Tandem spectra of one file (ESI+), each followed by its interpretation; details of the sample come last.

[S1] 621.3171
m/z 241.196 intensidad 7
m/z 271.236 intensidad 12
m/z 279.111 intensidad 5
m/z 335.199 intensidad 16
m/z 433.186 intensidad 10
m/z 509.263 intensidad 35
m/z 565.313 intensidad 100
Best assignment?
Composition C33H51O7P2+; not identified further. A better scan would help confirm this. Some main peaks are unassigned, so the spectrum may be mixed. RT 58.2 min.

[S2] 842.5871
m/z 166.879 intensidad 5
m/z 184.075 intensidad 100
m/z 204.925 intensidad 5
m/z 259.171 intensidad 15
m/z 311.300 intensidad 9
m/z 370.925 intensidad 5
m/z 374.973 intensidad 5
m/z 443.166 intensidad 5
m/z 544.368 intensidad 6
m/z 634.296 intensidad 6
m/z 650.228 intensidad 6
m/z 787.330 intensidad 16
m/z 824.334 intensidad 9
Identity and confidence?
Ion formula probably C46H85NO10P+. RT 58.2 min.
Peaks: m/z 184.075 C5H15NO4P+; m/z 259.171 C17H23O2+; m/z 311.300 C20H39O2+; m/z 544.368 C25H55NO9P+

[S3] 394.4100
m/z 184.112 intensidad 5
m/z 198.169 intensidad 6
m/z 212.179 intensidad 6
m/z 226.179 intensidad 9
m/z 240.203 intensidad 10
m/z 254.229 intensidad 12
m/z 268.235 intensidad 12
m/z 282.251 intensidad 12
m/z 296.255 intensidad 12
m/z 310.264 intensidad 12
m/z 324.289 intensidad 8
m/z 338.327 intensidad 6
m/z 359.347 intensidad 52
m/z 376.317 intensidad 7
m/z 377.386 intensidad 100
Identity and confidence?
Ion formula probably C26H52NO+. A better scan would help confirm this. Some main peaks are unassigned, so the spectrum may be mixed. RT 58.5 min.

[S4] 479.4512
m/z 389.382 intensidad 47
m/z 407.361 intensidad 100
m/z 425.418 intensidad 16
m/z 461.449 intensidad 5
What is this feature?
Ion formula probably C31H59O3+. A better scan would help confirm this. Some main peaks are unassigned, so the spectrum may be mixed. RT 58.7 min.

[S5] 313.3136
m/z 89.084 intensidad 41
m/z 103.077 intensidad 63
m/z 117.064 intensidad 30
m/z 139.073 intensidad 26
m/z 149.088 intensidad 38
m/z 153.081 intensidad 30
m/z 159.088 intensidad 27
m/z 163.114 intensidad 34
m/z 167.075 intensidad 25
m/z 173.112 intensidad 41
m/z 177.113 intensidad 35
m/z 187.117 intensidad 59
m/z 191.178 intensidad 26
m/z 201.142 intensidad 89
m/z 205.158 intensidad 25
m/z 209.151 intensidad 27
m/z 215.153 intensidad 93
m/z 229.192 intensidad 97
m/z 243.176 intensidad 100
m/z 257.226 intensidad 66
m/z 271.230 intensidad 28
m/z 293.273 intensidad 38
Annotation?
Composition C20H41O2+; not identified further. A better scan would help confirm this. Some main peaks are unassigned, so the spectrum may be mixed. RT 59.0 min.

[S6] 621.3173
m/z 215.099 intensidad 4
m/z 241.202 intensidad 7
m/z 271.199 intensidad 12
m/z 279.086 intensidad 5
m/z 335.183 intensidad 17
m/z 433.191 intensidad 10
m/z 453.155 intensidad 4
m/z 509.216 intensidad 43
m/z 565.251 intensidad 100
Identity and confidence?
Ion C33H51O7P2+, likely [M+H]+ of C33H50O7P2; structure open. A better scan would help confirm this. RT 59.2 min.
Peaks: m/z 433.191 C20H35O6P2+; m/z 565.251 C29H43O7P2+ (loss of C4H8)
Candidates for C33H50O7P2 [M+H]+, with the chance of each: CC(C)(C)c1ccc(OP2OCC3(CO2)COP(=O)(Oc2ccc(C(C)(C)C)cc2C(C)(C)C)OC3)c(C(C)(C)C)c1, p=29%; CC(C)(C)c1ccc(OP2(=O)OCC3(CO2)COP(=O)(c2ccc(C(C)(C)C)cc2C(C)(C)C)OC3)c(C(C)(C)C)c1 (in silico), p=3%; something else, p=68%

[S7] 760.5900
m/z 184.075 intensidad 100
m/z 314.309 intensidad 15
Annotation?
Ion C42H83NO8P+, likely [M+H]+ of C42H82NO8P; structure open. RT 59.3 min.
Peaks: m/z 184.075 C5H15NO4P+; m/z 314.309 C19H40NO2+

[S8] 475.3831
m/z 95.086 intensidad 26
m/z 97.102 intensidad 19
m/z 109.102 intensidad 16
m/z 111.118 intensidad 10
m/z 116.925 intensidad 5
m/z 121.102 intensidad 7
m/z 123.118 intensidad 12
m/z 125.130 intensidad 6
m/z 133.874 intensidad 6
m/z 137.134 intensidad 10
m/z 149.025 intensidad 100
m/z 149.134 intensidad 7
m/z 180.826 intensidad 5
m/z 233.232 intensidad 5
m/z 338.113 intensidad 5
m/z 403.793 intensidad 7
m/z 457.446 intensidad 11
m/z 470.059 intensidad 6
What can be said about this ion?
Ion C30H51O4+, likely [M+H]+ of C30H50O4; structure open. RT 59.3 min.
Peaks: m/z 95.086 C7H11+; m/z 97.102 C7H13+; m/z 109.102 C8H13+; m/z 111.118 C8H15+; m/z 121.102 C9H13+; m/z 123.118 C9H15+; m/z 137.134 C10H17+; m/z 149.025 C8H5O3+; m/z 149.134 C11H17+

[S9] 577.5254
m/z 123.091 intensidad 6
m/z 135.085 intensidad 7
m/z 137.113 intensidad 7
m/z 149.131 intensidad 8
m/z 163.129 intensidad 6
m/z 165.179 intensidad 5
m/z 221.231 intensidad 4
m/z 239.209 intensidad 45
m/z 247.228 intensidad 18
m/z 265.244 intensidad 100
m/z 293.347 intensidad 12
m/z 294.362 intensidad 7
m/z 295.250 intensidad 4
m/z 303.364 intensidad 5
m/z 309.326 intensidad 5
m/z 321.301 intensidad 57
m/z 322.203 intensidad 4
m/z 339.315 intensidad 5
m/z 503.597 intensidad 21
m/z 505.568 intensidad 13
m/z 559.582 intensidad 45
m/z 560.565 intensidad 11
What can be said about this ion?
Composition C37H69O4+; not identified further. A better scan would help confirm this. RT 59.7 min.

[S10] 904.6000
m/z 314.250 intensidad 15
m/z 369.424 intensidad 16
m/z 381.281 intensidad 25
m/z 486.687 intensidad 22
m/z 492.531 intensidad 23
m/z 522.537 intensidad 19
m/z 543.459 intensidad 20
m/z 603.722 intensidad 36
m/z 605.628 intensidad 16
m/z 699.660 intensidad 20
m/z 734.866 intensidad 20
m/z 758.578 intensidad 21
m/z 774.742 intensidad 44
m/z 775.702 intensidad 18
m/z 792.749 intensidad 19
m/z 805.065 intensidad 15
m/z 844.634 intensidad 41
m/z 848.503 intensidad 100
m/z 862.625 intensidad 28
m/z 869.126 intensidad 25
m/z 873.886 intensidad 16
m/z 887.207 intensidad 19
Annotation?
Ion formula probably C47H87NO13P+. A better scan would help confirm this. RT 59.8 min.

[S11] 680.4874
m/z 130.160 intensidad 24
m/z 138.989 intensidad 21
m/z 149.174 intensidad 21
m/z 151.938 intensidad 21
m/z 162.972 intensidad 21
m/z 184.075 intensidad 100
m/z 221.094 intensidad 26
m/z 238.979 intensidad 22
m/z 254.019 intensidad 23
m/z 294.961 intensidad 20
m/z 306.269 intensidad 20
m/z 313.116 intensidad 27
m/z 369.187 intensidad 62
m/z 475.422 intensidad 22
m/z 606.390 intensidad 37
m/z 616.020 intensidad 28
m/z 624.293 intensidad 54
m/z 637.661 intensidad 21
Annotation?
Ion formula probably C35H71NO9P+. RT 60.2 min.
Peaks: m/z 130.160 C8H20N+; m/z 184.075 C5H15NO4P+; m/z 221.094 C9H18O4P+; m/z 306.269 C16H36NO4+

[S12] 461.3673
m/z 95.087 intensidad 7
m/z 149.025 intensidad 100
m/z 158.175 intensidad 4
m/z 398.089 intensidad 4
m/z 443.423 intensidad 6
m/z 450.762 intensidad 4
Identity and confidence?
Ion formula probably C29H49O4+. A better scan would help confirm this. RT 60.3 min.
Peaks: m/z 95.087 C7H11+; m/z 149.025 C8H5O3+
Candidates for C29H48O4 [M+H]+, with the chance of each: 1-O-decyl 2-O-undecyl benzene-1,2-dicarboxylate, CCCCCCCCCCCOC(=O)c1ccccc1C(=O)OCCCCCCCCCC, p=17%; 1-O-decyl 2-O-(9-methyldecyl) benzene-1,2-dicarboxylate, CCCCCCCCCCOC(=O)c1ccccc1C(=O)OCCCCCCCCC(C)C, p=5%; 2-O-(8-methylnonyl) 1-O-undecyl benzene-1,2-dicarboxylate, CCCCCCCCCCCOC(=O)c1ccccc1C(=O)OCCCCCCCC(C)C, p=3%; something else, p=75%

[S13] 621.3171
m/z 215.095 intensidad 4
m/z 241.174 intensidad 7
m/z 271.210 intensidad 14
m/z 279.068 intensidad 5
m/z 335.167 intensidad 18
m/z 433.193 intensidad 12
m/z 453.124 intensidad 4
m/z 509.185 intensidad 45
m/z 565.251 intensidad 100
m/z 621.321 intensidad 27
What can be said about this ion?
Ion C33H51O7P2+, likely [M+H]+ of C33H50O7P2; structure open. Likely class: Benzene and substituted derivatives. A better scan would help confirm this. RT 60.3 min.
Peaks: m/z 271.210 C19H27O+; m/z 433.193 C20H35O6P2+; m/z 453.124 C21H27O7P2+; m/z 509.185 C25H35O7P2+; m/z 565.251 C29H43O7P2+ (loss of C4H8); m/z 621.321 C33H51O7P2+ precursor
Candidates for C33H50O7P2 [M+H]+, with the chance of each: CC(C)(C)c1ccc(OP2OCC3(CO2)COP(=O)(Oc2ccc(C(C)(C)C)cc2C(C)(C)C)OC3)c(C(C)(C)C)c1, p=29%; CC(C)(C)c1ccc(OP2(=O)OCC3(CO2)COP(=O)(c2ccc(C(C)(C)C)cc2C(C)(C)C)OC3)c(C(C)(C)C)c1 (in silico), p=3%; something else, p=68%

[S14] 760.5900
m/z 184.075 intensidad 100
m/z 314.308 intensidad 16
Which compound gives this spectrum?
Ion C42H83NO8P+, likely [M+H]+ of C42H82NO8P; structure open. RT 60.4 min.
Peaks: m/z 184.075 C5H15NO4P+; m/z 314.308 C19H40NO2+

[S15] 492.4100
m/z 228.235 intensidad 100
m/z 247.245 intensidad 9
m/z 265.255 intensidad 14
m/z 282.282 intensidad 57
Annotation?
Ion formula probably C30H54NO4+. This ion alone may not settle the call. RT 60.4 min.
Peaks: m/z 228.235 C14H30NO+; m/z 247.245 C18H31+; m/z 265.255 C18H33O+; m/z 282.282 C18H36NO+

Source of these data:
Source: Mus musculus
Instrument: LTQ Orbitrap Velos
Preparation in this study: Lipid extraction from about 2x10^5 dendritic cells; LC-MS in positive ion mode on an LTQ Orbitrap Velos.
Sample metadata: treatment: untreated; material: dendritic cells; time: 0 h; method: lipidomics, positive mode, LTQ Orbitrap Velos
Project: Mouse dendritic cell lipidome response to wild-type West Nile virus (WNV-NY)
